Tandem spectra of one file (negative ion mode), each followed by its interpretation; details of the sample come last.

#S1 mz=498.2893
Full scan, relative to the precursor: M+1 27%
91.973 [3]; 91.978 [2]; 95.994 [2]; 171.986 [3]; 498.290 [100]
[M-H]- of C26H45NO6S; a weak lead is Taurodeoxycholic acid, CC(CCC(=O)NCCS(=O)(=O)O)C1CCC2C3CCC4CC(O)CCC4(C)C3CC(O)C12C or something close to it. Estimated probability 0.52. It comes off at 93 s. CE 27.5.
Candidates for C26H45NO6S [M-H]-, with the chance of each: Taurodeoxycholic acid, CC(CCC(=O)NCCS(=O)(=O)O)C1CCC2C3CCC4CC(O)CCC4(C)C3CC(O)C12C 0.27; other 0.73

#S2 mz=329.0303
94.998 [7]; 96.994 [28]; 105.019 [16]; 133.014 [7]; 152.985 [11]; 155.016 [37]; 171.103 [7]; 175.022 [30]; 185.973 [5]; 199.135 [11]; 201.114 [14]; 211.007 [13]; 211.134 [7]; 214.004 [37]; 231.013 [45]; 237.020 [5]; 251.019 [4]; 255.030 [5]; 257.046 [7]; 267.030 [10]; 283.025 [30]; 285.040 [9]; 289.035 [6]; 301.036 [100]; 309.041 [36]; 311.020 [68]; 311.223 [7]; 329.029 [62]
Ion formula C16H9O8-; adduct and structure open. The spectrum may be mixed. It comes off at 93 s. CE 27.5.

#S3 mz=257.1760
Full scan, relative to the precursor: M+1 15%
57.034 [1]; 91.975 [1]; 167.145 [3] [C11H19O- (C3H6O3 lost)]; 195.176 [53] [C13H23O- (CH2O3 lost)]; 213.186 [2]; 239.166 [4] [C14H23O3- (H2O lost)]; 257.176 [100] [precursor]
[M-H]- of C14H26O4; a weak lead is Tetradecanedioic acid, O=C(O)CCCCCCCCCCCCC(=O)O or something close to it. Likely class: Fatty Acyls. Estimated probability 0.60. It comes off at 106 s. CE 27.5.
Candidates for C14H26O4 [M-H]-, with the chance of each: Tetradecanedioic acid, O=C(O)CCCCCCCCCCCCC(=O)O 0.60; 3,8-dimethyldodecanedioic acid, CC(CCCCC(C)CC(=O)O)CCCC(=O)O 0.04; other 0.36

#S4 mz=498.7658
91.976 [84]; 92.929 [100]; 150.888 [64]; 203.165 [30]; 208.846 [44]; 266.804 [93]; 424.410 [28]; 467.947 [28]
Likely inorganic or metal-containing ion. Estimated probability 0.65. The spectrum may be mixed. It comes off at 80 s. CE 27.5.

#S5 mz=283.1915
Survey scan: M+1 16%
57.034 [1]; 64.022 [1]; 91.978 [1]; 214.007 [1]; 221.191 [43] [C15H25O- (CH2O3 lost)]; 239.203 [8] [C15H27O2- (CO2 lost)]; 265.180 [6] [C16H25O3- (H2O lost)]; 283.191 [100] [precursor]
Likely formula C16H28O4 ([M-H]-, ion C16H27O4-). Likely class: Fatty Acyls. Estimated probability 0.98. It comes off at 115 s. CE 27.5.

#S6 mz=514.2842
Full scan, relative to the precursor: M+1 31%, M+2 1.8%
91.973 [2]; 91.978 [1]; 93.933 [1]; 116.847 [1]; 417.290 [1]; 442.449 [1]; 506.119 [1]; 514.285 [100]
[M-H]- of C26H45NO7S; a weak lead is Taurocholic acid, CC(CCC(=O)NCCS(=O)(=O)O)C1CCC2C3C(O)CC4CC(O)CCC4(C)C3CC(O)C12C or something close to it. It comes off at 91 s. CE 27.5.

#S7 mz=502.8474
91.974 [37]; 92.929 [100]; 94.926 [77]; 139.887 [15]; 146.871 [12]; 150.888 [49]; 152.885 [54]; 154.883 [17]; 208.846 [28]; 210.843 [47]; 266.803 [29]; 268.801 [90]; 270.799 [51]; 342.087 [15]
Likely inorganic or metal-containing ion. Estimated probability 0.80. The spectrum may be mixed. It comes off at 76 s. CE 27.5.

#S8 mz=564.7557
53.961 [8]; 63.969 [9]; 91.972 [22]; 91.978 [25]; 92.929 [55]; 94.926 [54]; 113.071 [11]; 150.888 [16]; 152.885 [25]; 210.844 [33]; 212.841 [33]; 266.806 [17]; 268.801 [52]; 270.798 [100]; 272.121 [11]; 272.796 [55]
Likely inorganic or metal-containing ion. Estimated probability 0.65. The spectrum may be mixed. It comes off at 78 s. CE 27.5.

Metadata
Species: Mus musculus
Mass spectrometer: Thermo Q Exactive Orbitrap
This injection: medium: high-fat diet; material: blood plasma; treatment: vehicle; chromatography: Reversed phase; Thermo Acclaim C30 (150 x 2.1mm,3um); sample source: Plasma; diet: HFD
Study: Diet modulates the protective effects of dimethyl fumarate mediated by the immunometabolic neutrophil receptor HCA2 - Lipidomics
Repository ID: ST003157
